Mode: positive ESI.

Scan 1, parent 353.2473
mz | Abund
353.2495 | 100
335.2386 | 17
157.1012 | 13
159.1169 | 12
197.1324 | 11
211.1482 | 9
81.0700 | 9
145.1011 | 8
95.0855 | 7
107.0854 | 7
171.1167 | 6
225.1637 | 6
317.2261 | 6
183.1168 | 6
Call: Composition C24H33O2+; not identified further. Class: Steroids and steroid derivatives. Confidence 0.99. tR 289 s.
Fragment ions: 81.0700 = C6H9+; 95.0855 = C7H11+; 107.0854 = C8H11+; 145.1011 = C11H13+; 157.1012 = C12H13+ (C12H20O2 lost); 159.1169 = C12H15+ (C12H18O2 lost); 171.1167 = C13H15+ (C11H18O2 lost); 183.1168 = C14H15+ (C10H18O2 lost); 197.1324 = C15H17+ (C9H16O2 lost); 211.1482 = C16H19+ (C8H14O2 lost); 225.1637 = C17H21+ (C7H12O2 lost); 317.2261 = C24H29+ (2 H2O lost); 353.2495 = C24H33O2+ precursor

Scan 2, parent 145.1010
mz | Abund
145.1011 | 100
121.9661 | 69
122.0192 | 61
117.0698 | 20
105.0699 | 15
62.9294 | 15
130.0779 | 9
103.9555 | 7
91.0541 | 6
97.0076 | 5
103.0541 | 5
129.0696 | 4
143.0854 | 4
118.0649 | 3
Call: Composition C11H13+; not identified further. This scan alone may not settle the call. Much of the strong signal is not assigned to this ion. tR 289 s.

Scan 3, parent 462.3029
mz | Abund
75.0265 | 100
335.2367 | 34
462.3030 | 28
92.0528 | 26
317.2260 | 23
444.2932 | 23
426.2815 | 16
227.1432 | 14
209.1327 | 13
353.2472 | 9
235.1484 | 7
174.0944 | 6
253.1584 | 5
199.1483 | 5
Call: Ion formula probably C27H44NO3S+. Confidence 0.51. tR 289 s.
Fragment ions: 75.0265 = C3H7S+; 92.0528 = C3H10NS+; 174.0944 = C8H16NOS+; 199.1483 = C15H19+; 209.1327 = C16H17+; 227.1432 = C16H19O+; 235.1484 = C18H19+; 253.1584 = C18H21O+; 317.2260 = C24H29+ (C3H15NO3S lost); 335.2367 = C24H31O+ (C3H13NO2S lost); 353.2472 = C24H33O2+ (C3H11NOS lost); 426.2815 = C27H40NOS+ (2 H2O lost); 444.2932 = C27H42NO2S+ (H2O lost); 462.3030 = C27H44NO3S+ precursor

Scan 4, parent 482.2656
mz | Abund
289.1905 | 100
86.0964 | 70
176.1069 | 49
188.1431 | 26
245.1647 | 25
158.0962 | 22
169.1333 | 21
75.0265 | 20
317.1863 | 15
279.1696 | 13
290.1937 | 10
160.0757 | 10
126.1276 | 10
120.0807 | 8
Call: Fragments with one fitting formula: 169.1333 C9H17N2O+, 158.0962 C11H12N+, 126.1276 C8H16N+, 120.0807 C8H10N+, 86.0964 C5H12N+. Often a marker: 86.0964 (leucine or isoleucine immonium); isomers are possible. tR 290 s.

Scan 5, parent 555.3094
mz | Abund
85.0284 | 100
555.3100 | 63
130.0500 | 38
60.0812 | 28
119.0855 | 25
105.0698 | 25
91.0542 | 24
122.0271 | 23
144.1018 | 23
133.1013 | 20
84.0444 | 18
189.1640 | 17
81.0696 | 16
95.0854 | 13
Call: Tentative formulas, best first: C28H47N2O7S+, score 0.60. If C28H47N2O7S+: fragment formulas: 189.1640 C14H21+, 144.1018 C7H14NO2+, 133.1013 C10H13+, 130.0500 C5H8NO3+, 122.0271 C3H8NO2S+, 119.0855 C9H11+, 105.0698 C8H9+, 95.0854 C7H11+, 91.0542 C7H7+, 85.0284 C4H5O2+, 84.0444 C4H6NO+, 81.0696 C6H9+, 60.0812 C3H10N+. tR 291 s.

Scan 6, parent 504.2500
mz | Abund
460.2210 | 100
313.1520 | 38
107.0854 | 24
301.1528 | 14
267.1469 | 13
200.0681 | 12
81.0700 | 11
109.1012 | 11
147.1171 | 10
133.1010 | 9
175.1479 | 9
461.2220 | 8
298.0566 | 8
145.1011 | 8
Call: Fragments with one fitting formula: 147.1171 C11H15+, 145.1011 C11H13+, 133.1010 C10H13+, 109.1012 C8H13+, 107.0854 C8H11+, 81.0700 C6H9+. tR 291 s.

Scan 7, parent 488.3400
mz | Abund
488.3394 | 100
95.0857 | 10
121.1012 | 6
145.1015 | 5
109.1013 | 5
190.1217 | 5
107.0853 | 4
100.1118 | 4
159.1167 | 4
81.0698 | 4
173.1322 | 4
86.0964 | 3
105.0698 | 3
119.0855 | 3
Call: Tentative formulas, best first: C26H50NO5S+, score 0.76. Top candidate: [M+H]+ of C26H49NO5S. If C26H50NO5S+: main product ions: 190.1217 C12H16NO+, 173.1322 C13H17+, 159.1167 C12H15+, 145.1015 C11H13+, 121.1012 C9H13+, 119.0855 C9H11+, 109.1013 C8H13+, 107.0853 C8H11+, 105.0698 C8H9+, 100.1118 C6H14N+, 95.0857 C7H11+, 86.0964 C5H12N+, 81.0698 C6H9+. tR 292 s.

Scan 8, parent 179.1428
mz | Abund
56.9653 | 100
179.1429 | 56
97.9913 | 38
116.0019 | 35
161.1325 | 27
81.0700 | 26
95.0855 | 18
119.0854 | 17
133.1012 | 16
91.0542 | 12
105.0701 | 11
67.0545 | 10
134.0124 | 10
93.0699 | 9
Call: Composition C12H19O+; not identified further. tR 292 s.

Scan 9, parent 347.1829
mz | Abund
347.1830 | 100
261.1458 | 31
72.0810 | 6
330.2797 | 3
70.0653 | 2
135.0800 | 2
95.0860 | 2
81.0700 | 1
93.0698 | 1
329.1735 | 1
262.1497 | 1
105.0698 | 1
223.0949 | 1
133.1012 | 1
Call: C18H28NaO5+; most likely C18H28O5 as [M+Na]+. No structure assigned. Confidence 0.85. tR 293 s.
Fragment ions: 95.0860 = C7H11+; 135.0800 = C9H11O+; 261.1458 = C14H22NaO3+ (C4H6O2 lost); 347.1830 = C18H28NaO5+ precursor

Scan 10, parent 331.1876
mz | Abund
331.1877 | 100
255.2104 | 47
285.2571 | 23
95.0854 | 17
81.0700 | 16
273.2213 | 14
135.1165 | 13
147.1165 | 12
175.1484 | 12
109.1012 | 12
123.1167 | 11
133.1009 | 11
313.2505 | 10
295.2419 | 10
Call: C18H28NaO4+; most likely C18H28O4 as [M+Na]+. No structure assigned. Confidence 0.77. tR 294 s.
Fragment ions: 81.0700 = C6H9+; 95.0854 = C7H11+; 109.1012 = C8H13+; 123.1167 = C9H15+; 133.1009 = C10H13+ (C8H15NaO4 lost); 135.1165 = C10H15+ (C8H13NaO4 lost); 147.1165 = C11H15+ (C7H13NaO4 lost); 175.1484 = C13H19+ (C5H9NaO4 lost); 331.1877 = C18H28NaO4+ precursor

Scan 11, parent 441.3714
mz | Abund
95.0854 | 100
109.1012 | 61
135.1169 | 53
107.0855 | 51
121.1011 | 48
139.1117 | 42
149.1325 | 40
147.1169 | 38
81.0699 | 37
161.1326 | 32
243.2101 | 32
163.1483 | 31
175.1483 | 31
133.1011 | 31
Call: Fragments with one fitting formula: 163.1483 C12H19+, 161.1326 C12H17+, 149.1325 C11H17+, 147.1169 C11H15+, 139.1117 C9H15O+, 135.1169 C10H15+, 133.1011 C10H13+, 121.1011 C9H13+, 109.1012 C8H13+, 107.0855 C8H11+, 95.0854 C7H11+, 81.0699 C6H9+. tR 295 s.

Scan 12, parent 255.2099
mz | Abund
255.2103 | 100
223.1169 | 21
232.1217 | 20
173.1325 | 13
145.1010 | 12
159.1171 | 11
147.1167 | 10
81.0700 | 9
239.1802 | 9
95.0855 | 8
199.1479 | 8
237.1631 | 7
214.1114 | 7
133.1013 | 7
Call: Ion formula probably C19H27+. Confidence 0.78. tR 296 s.
Fragment ions: 81.0700 = C6H9+ (C13H18 lost); 95.0855 = C7H11+ (C12H16 lost); 133.1013 = C10H13+ (C9H14 lost); 145.1010 = C11H13+ (C8H14 lost); 147.1167 = C11H15+ (C8H12 lost); 159.1171 = C12H15+ (C7H12 lost); 173.1325 = C13H17+ (C6H10 lost); 199.1479 = C15H19+ (C4H8 lost); 239.1802 = C18H23+ (CH4 lost); 255.2103 = C19H27+ precursor

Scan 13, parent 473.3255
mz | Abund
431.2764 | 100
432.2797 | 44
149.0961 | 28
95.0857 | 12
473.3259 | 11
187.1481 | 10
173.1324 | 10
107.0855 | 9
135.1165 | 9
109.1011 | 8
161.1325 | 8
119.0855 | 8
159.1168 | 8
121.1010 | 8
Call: C29H45O5+; most likely C29H44O5 as [M+H]+. No structure assigned. tR 297 s.

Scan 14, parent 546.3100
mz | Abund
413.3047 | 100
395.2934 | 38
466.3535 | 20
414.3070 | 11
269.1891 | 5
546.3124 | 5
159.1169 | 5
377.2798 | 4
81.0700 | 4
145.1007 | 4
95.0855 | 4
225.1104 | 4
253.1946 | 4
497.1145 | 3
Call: Ion formula probably C27H48NO8S+. tR 297 s.

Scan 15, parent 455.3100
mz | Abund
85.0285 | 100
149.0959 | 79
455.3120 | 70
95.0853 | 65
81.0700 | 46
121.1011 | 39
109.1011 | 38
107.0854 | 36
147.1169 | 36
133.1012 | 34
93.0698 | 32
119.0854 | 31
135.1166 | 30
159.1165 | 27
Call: Ion formula probably C27H44NaO4+. Confidence 0.60. tR 299 s.
Candidates for C27H44O4 [M+Na]+, with the chance of each: Calcitetrol, C=C1C(=CC=C2CCCC3(C)C2CCC3C(C)CCC(O)C(C)(C)O)CC(O)CC1O: 47%; other: 53%
Fragment ions: 81.0700 = C6H9+; 85.0285 = C4H5O2+; 93.0698 = C7H9+; 95.0853 = C7H11+; 107.0854 = C8H11+; 109.1011 = C8H13+; 119.0854 = C9H11+; 121.1011 = C9H13+; 133.1012 = C10H13+; 135.1166 = C10H15+; 147.1169 = C11H15+; 149.0959 = C10H13O+; 159.1165 = C12H15+; 455.3120 = C27H44NaO4+ precursor

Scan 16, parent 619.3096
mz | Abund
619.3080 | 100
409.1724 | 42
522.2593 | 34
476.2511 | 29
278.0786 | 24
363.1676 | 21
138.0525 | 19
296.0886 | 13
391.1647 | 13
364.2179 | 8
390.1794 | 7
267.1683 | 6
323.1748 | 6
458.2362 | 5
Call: C32H44N4NaO7+; most likely C32H44N4O7 as [M+Na]+. No structure assigned. Confidence 0.85. tR 300 s.
Fragment ions: 138.0525 = C5H9NNaO2+; 267.1683 = C12H24N2NaO3+; 278.0786 = C15H13NNaO3+; 323.1748 = C20H23N2O2+; 391.1647 = C23H23N2O4+; 476.2511 = C26H35N3NaO4+ (C6H9NO3 lost); 619.3080 = C32H44N4NaO7+ precursor

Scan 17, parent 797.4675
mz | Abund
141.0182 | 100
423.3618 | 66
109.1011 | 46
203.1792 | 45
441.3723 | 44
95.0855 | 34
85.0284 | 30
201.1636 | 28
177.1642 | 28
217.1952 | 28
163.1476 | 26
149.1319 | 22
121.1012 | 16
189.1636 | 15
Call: Tentatively Soyasaponin III, CC1(C)CC(O)C2(C)CCC3(C)C(=CCC4C5(C)CCC(OC6OC(C(=O)O)C(O)C(O)C6OC6OC(CO)C(O)C(O)C6O)C(C)(CO)C5CCC43C)C2C1 or a related isomer (C42H68O14, [M+H]+). Confidence 0.52. tR 301 s.
Candidates for C42H68O14 [M+H]+, with the chance of each: Soyasaponin III, CC1(C)CC(O)C2(C)CCC3(C)C(=CCC4C5(C)CCC(OC6OC(C(=O)O)C(O)C(O)C6OC6OC(CO)C(O)C(O)C6O)C(C)(CO)C5CCC43C)C2C1: 29%; other: 71%
Fragment ions: 85.0284 = C4H5O2+; 95.0855 = C7H11+; 109.1011 = C8H13+; 121.1012 = C9H13+; 141.0182 = C6H5O4+; 149.1319 = C11H17+; 163.1476 = C12H19+; 177.1642 = C13H21+; 189.1636 = C14H21+; 201.1636 = C15H21+; 203.1792 = C15H23+; 217.1952 = C16H25+; 423.3618 = C30H47O+; 441.3723 = C30H49O2+

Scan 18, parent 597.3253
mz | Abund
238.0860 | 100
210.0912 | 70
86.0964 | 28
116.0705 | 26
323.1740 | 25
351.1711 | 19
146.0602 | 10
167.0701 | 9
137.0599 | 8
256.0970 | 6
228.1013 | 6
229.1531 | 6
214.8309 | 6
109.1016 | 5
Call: Ion formula probably C32H45N4O7+. This ion alone may not settle the call. Confidence 0.80. tR 302 s.
Fragment ions: 86.0964 = C5H12N+; 109.1016 = C8H13+; 116.0705 = C5H10NO2+; 137.0599 = C8H9O2+; 146.0602 = C9H8NO+; 167.0701 = C9H11O3+; 210.0912 = C14H12NO+; 228.1013 = C14H14NO2+; 238.0860 = C15H12NO2+; 256.0970 = C15H14NO3+; 323.1740 = C20H23N2O2+; 351.1711 = C21H23N2O3+

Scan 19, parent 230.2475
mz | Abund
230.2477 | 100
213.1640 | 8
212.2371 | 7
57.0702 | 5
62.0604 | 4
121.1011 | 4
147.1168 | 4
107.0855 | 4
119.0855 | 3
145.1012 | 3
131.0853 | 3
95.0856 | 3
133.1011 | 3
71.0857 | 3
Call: Ion formula probably C14H32NO+. tR 302 s.

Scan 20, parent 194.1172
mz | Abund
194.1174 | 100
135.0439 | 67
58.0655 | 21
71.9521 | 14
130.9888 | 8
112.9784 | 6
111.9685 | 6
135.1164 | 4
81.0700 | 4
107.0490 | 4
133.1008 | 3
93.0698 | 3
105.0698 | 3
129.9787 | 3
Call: C11H16NO2+; most likely C11H16NO2 as [M]+. No structure assigned. Confidence 0.79. tR 303 s.
Candidates for C11H16NO2 [M]+, with the chance of each: (4-carboxyphenyl)methyl-trimethylazanium, C[N+](C)(C)Cc1ccc(C(=O)O)cc1: 48%; (3-carboxyphenyl)methyl-trimethylazanium, C[N+](C)(C)Cc1cccc(C(=O)O)c1: 3%; other: 49%
Fragment ions: 58.0655 = C3H8N+ (C8H8O2 lost); 81.0700 = C6H9+ (C5H7NO2 lost); 93.0698 = C7H9+ (C4H7NO2 lost); 105.0698 = C8H9+ (C3H7NO2 lost); 107.0490 = C7H7O+ (C4H9NO lost); 133.1008 = C10H13+ (CH3NO2 lost); 135.0439 = C8H7O2+ (C3H9N lost); 135.1164 = C10H15+ (CHNO2 lost); 194.1174 = C11H16NO2+ precursor

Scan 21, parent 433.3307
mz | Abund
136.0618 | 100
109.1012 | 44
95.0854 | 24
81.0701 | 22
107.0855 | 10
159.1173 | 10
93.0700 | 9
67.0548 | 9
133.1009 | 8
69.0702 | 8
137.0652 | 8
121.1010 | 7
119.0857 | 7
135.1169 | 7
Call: Ion formula probably C27H45O4+. This ion alone may not settle the call. tR 304 s.

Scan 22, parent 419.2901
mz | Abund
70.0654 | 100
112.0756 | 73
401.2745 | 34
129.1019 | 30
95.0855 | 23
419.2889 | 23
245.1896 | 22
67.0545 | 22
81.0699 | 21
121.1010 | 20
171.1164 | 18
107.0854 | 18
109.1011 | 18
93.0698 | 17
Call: Fragments with one fitting formula: 171.1164 C13H15+, 129.1019 C6H13N2O+, 121.1010 C9H13+, 112.0756 C6H10NO+, 109.1011 C8H13+, 107.0854 C8H11+, 95.0855 C7H11+, 93.0698 C7H9+, 81.0699 C6H9+, 70.0654 C4H8N+, 67.0545 C5H7+. Often a marker: 70.0654 (proline immonium); isomers are possible. tR 304 s.

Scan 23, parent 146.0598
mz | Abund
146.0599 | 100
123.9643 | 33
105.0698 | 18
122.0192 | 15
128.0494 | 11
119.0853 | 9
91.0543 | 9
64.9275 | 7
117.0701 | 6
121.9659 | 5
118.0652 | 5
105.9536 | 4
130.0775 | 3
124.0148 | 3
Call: Composition C9H8NO+; not identified further. tR 304 s.

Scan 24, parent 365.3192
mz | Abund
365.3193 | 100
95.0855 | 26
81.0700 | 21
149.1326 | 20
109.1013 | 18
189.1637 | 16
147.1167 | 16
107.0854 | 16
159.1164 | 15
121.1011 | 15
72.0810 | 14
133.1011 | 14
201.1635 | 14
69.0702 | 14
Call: Fragments with one fitting formula: 159.1164 C12H15+, 149.1326 C11H17+, 147.1167 C11H15+, 133.1011 C10H13+, 121.1011 C9H13+, 109.1013 C8H13+, 107.0854 C8H11+, 95.0855 C7H11+, 81.0700 C6H9+, 72.0810 C4H10N+, 69.0702 C5H9+. tR 308 s.

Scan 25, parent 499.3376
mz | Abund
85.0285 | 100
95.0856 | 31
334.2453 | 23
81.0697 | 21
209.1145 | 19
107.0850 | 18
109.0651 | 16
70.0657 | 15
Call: Fragments with one fitting formula: 109.0651 C7H9O+, 107.0850 C8H11+, 95.0856 C7H11+, 85.0285 C4H5O2+, 81.0697 C6H9+, 70.0657 C4H8N+. Often a marker: 70.0657 (proline immonium); isomers are possible. tR 309 s.

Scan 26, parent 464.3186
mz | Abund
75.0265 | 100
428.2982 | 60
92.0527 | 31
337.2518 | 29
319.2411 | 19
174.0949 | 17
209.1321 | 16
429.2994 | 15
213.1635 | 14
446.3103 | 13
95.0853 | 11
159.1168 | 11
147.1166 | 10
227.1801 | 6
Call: Tentatively CSCCNC(=O)CCC(C)C1CCC2C3C(O)CC4CC(O)CCC4(C)C3CC(O)C12C (C27H47NO4S, [M+H-H2O]+). Confidence 0.58. tR 309 s.
Candidates for C27H47NO4S [M+H-H2O]+, with the chance of each: CSCCNC(=O)CCC(C)C1CCC2C3C(O)CC4CC(O)CCC4(C)C3CC(O)C12C: 58%; CSCCNC(=O)CCC(C)C1CCC2C3C(O)C(O)C4CC(O)CCC4(C)C3CCC12C: 9%; other: 33%
Fragment ions: 75.0265 = C3H7S+; 92.0527 = C3H10NS+; 95.0853 = C7H11+; 147.1166 = C11H15+; 159.1168 = C12H15+; 174.0949 = C8H16NOS+; 209.1321 = C16H17+; 213.1635 = C16H21+; 227.1801 = C17H23+; 319.2411 = C24H31+ (C3H15NO3S lost); 337.2518 = C24H33O+ (C3H13NO2S lost); 428.2982 = C27H42NOS+ (2 H2O lost); 446.3103 = C27H44NO2S+ (H2O lost)

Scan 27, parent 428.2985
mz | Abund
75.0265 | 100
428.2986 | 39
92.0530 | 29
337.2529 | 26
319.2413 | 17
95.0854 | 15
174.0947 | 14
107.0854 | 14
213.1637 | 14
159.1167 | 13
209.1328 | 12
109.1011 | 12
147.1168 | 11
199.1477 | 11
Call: Ion formula probably C27H42NOS+. Confidence 0.51. tR 309 s.
Candidates for C27H45NO3S [M+H-2H2O]+, with the chance of each: CSCCNC(=O)CCC(C)C1CCC2C3C=CC4CC(O)CCC4(C)C3CC(O)C12C (in silico): 19%; other: 81%
Fragment ions: 75.0265 = C3H7S+; 92.0530 = C3H10NS+; 95.0854 = C7H11+; 107.0854 = C8H11+; 109.1011 = C8H13+; 147.1168 = C11H15+; 159.1167 = C12H15+; 174.0947 = C8H16NOS+; 199.1477 = C15H19+; 209.1328 = C16H17+; 213.1637 = C16H21+; 319.2413 = C24H31+ (C3H11NOS lost); 337.2529 = C24H33O+ (C3H9NS lost); 428.2986 = C27H42NOS+ precursor

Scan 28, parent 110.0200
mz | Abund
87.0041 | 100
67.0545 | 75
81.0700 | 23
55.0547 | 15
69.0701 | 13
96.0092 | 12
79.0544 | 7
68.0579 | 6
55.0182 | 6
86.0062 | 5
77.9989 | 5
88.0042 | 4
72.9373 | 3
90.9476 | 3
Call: Fragments with one fitting formula: 55.0182 C3H3O+. tR 309 s.

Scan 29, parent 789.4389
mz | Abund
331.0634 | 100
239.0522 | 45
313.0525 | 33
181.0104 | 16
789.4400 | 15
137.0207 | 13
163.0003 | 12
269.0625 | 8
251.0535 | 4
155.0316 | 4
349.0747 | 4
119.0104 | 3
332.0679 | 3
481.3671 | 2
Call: C41H66NaO13+; most likely C41H66O13 as [M+Na]+. No structure assigned. Confidence 0.79. tR 311 s.
Fragment ions: 137.0207 = C5H6NaO3+; 163.0003 = C6H4NaO4+; 181.0104 = C6H6NaO5+; 239.0522 = C9H12NaO6+; 251.0535 = C10H12NaO6+; 269.0625 = C10H14NaO7+; 313.0525 = C11H14NaO9+; 331.0634 = C11H16NaO10+; 789.4400 = C41H66NaO13+ precursor

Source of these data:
Sample origin: Homo sapiens
Mass spectrometer: Q Exactive
Preparation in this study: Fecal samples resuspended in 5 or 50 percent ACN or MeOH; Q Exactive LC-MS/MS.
Run details: extract: 5% acetonitrile; material: feces
Dataset: Fecal characterization test dataset
Repository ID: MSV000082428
